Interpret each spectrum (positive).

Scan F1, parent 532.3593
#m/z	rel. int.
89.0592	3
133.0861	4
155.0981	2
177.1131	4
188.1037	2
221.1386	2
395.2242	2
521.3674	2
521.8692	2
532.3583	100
Fragments with one fitting formula: 133.0861 C6H13O3+, 89.0592 C4H9O2+. Often a marker: 133.0861 (polyethylene glycol unit), 89.0592 (polyethylene glycol unit); isomers are possible. No confident formula. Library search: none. Eluted at 8.1 min.

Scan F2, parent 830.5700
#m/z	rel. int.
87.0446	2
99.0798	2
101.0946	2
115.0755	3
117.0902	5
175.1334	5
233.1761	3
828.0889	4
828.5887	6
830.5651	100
Fragments with one fitting formula: 115.0755 C6H11O2+, 87.0446 C4H7O2+. No confident formula. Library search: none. Eluted at 8.2 min.

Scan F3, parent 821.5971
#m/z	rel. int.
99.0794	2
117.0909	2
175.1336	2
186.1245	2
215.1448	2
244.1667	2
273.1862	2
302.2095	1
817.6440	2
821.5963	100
Tentative composition C42H86NaO13+. This ion alone may not settle the call. Eluted at 8.2 min.

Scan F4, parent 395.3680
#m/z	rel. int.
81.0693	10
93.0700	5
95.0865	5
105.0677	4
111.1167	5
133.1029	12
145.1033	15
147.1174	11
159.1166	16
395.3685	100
The ion is C29H47+. A better scan would help confirm this. Eluted at 8.2 min.

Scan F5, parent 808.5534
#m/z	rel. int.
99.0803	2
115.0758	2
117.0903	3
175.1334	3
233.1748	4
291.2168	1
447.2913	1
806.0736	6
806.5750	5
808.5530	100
Fragments with one fitting formula: 115.0758 C6H11O2+, 99.0803 C6H11O+. No confident formula. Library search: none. Eluted at 8.3 min.

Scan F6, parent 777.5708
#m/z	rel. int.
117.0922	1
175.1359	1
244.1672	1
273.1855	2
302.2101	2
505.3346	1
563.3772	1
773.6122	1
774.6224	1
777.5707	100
Tentative composition C40H82NaO12+. This ion alone may not settle the call. Eluted at 8.2 min.

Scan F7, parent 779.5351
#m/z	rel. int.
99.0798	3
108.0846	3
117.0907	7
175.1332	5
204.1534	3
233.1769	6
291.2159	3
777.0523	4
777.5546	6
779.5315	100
Fragments with one fitting formula: 117.0907 C6H13O2+. No confident formula. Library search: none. Eluted at 8.1 min.

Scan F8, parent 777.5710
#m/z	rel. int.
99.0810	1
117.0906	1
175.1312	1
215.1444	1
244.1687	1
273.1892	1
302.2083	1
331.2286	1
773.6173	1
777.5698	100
Tentative composition C40H82NaO12+. This ion alone may not settle the call. Eluted at 8.2 min.

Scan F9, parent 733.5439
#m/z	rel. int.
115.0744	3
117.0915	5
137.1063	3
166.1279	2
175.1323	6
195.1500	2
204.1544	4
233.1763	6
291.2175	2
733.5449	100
The ion is C38H78NaO11+. This ion alone may not settle the call. Eluted at 8.2 min.

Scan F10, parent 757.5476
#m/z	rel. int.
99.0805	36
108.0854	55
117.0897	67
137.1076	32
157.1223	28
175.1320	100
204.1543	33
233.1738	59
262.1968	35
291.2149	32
Fragments with one fitting formula: 157.1223 C9H17O2+, 137.1076 C8H13N2+, 99.0805 C6H11O+. No confident formula. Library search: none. Eluted at 8.1 min.

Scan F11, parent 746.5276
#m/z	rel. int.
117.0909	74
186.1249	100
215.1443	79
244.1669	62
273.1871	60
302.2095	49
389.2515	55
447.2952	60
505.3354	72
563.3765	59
Fragments with one fitting formula: 117.0909 C6H13O2+. No confident formula. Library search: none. Eluted at 8.1 min.

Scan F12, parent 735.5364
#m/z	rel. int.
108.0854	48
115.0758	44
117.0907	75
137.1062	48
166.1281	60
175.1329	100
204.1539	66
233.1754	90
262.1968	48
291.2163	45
Fragments with one fitting formula: 117.0907 C6H13O2+, 115.0758 C6H11O2+. No confident formula. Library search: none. Eluted at 8.1 min.

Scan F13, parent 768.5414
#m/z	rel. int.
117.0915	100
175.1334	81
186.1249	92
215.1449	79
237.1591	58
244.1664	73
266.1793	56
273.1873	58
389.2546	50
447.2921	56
Fragments with one fitting formula: 117.0915 C6H13O2+. No confident formula. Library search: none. Eluted at 8.1 min.

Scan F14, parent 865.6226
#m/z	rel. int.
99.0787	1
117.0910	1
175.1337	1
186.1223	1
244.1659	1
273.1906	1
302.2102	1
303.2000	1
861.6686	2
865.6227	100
Tentative composition C44H90NaO14+. This ion alone may not settle the call. Eluted at 8.2 min.

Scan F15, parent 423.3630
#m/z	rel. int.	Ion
95.0841	12
109.1008	19	C8H13+
121.1009	22	C9H13+
175.1485	15	C13H19+
205.1597	10
217.1943	10	C16H25+
219.1753	19
327.2679	53	C23H35O+
339.2691	22	C24H35O+
423.3634	100	precursor
Ion C30H47O+, likely [M+H]+ of C30H46O; structure open. Eluted at 8.2 min.

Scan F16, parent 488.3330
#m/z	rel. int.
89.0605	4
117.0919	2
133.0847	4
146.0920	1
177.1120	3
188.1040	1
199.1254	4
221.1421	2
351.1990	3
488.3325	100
Fragments with one fitting formula: 146.0920 C5H12N3O2+. No confident formula. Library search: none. Eluted at 8.1 min.

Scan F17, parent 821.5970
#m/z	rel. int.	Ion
117.0913	3	C6H13O2+
157.1221	2	C9H17O2+
175.1340	3
186.1257	2
215.1468	2
273.1854	2	C18H25O2+
302.2079	2
563.3764	2	C27H56NaO10+
709.4769	2
821.5964	100	precursor
Tentative composition C42H86NaO13+. This ion alone may not settle the call. Eluted at 8.2 min.

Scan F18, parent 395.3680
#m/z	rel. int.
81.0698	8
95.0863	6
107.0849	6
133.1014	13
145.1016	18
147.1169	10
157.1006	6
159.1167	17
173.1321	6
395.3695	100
Formula candidates: C29H47+ (score 0.58, explains 64%). Under C29H47+: assigned ions: 173.1321 C13H17+, 159.1167 C12H15+, 157.1006 C12H13+, 147.1169 C11H15+, 145.1016 C11H13+, 133.1014 C10H13+, 107.0849 C8H11+, 95.0863 C7H11+, 81.0698 C6H9+. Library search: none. Eluted at 8.3 min.

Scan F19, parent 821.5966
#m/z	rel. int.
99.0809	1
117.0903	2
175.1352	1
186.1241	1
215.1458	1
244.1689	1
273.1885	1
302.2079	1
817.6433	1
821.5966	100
Tentative composition C42H86NaO13+. This ion alone may not settle the call. Eluted at 8.2 min.

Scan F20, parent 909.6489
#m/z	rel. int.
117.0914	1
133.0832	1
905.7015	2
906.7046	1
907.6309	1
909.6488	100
Tentative composition C46H94NaO15+. This ion alone may not settle the call. Eluted at 8.1 min.

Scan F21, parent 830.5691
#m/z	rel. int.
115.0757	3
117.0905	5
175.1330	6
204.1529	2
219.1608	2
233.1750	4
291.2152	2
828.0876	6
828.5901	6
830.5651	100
Fragments with one fitting formula: 115.0757 C6H11O2+. No confident formula. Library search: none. Eluted at 8.2 min.

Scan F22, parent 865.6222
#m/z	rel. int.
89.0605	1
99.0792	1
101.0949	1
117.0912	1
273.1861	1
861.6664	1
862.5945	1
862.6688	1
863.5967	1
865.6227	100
Tentative composition C44H90NaO14+. This ion alone may not settle the call. Eluted at 8.2 min.

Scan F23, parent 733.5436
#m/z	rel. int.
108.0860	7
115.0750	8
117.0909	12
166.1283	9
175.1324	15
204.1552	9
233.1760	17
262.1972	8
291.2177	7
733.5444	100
Tentative composition C38H78NaO11+. This ion alone may not settle the call. Eluted at 8.2 min.

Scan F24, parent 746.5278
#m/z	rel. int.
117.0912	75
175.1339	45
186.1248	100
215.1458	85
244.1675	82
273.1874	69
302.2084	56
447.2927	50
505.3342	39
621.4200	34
Fragments with one fitting formula: 117.0912 C6H13O2+. No confident formula. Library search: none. Eluted at 8.1 min.

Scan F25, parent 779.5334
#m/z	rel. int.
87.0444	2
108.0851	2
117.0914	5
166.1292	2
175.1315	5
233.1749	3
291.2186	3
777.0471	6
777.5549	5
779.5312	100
Fragments with one fitting formula: 117.0914 C6H13O2+, 87.0444 C4H7O2+. No confident formula. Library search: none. Eluted at 8.1 min.

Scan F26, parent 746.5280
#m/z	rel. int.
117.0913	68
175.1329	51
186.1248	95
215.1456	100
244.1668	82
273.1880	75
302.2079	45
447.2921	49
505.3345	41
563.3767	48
Fragments with one fitting formula: 117.0913 C6H13O2+. No confident formula. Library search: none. Eluted at 8.1 min.

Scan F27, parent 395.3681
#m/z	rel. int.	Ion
81.0692	8	C6H9+
95.0858	5	C7H11+
131.0835	4
133.1019	6	C10H13+
145.1015	17	C11H13+
147.1159	7	C11H15+
157.1026	4
159.1169	16	C12H15+
173.1327	6	C13H17+
395.3680	100	precursor
Tentative composition C29H47+. Eluted at 8.2 min.
Possible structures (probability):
Ikshusterol, CCC(CCC(C)C1CCC2C3C(O)C=C4CC(O)CCC4(C)C3CCC12C)C(C)C as [M+H-2H2O]+ (0.19)
Stigmast-4-ene-3,6-diol, CCC(CCC(C)C1CCC2C3CC(O)C4=CC(O)CCC4(C)C3CCC12C)C(C)C as [M+H-2H2O]+ (0.04)
CCC(CCC(C)C1CCC2C3C=CC4=CC=CCC4(C)C3CCC12C)C(C)C as [M+H]+ (0.04)
none of these (0.73)

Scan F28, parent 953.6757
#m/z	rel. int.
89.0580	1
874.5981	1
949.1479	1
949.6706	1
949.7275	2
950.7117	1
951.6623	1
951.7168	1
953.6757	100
Tentative composition C48H98NaO16+. This ion alone may not settle the call. Eluted at 8.1 min.

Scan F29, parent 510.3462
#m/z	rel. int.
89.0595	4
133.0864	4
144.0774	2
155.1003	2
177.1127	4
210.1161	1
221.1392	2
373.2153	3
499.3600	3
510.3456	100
Tentative composition C25H54NO5P2+. A better scan would help confirm this. Eluted at 8.1 min.

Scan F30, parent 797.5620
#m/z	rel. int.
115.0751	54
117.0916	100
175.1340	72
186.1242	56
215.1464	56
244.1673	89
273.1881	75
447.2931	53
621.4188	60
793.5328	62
Fragments with one fitting formula: 117.0916 C6H13O2+, 115.0751 C6H11O2+. No confident formula. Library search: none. Eluted at 8.3 min.

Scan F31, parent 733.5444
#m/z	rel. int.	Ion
108.0850	2
115.0752	2	C6H11O2+
117.0911	4	C6H13O2+
137.1072	2
166.1278	2
175.1333	6	C9H19O3+
204.1547	4
233.1754	5	C12H25O4+
262.1941	3
733.5439	100	precursor
Tentatively CCCCCCCCCCCCCCCCCCOCCOCCOCCOCCOCCOCCOCCOCCOCCOCCO or a related isomer (C38H78O11, [M+Na]+). This ion alone may not settle the call. Eluted at 8.2 min.

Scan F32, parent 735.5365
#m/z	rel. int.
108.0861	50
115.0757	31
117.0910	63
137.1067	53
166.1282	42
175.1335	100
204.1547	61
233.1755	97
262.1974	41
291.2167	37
Fragments with one fitting formula: 137.1067 C8H13N2+, 117.0910 C6H13O2+, 115.0757 C6H11O2+. No confident formula. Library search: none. Eluted at 8.2 min.

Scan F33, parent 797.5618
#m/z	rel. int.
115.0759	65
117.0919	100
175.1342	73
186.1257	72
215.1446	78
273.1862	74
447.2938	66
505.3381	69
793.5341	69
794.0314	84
Fragments with one fitting formula: 115.0759 C6H11O2+. No confident formula. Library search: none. Eluted at 8.2 min.

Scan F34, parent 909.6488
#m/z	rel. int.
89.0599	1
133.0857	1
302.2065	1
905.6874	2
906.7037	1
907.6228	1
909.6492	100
Tentative composition C46H94NaO15+. This ion alone may not settle the call. Eluted at 8.1 min.
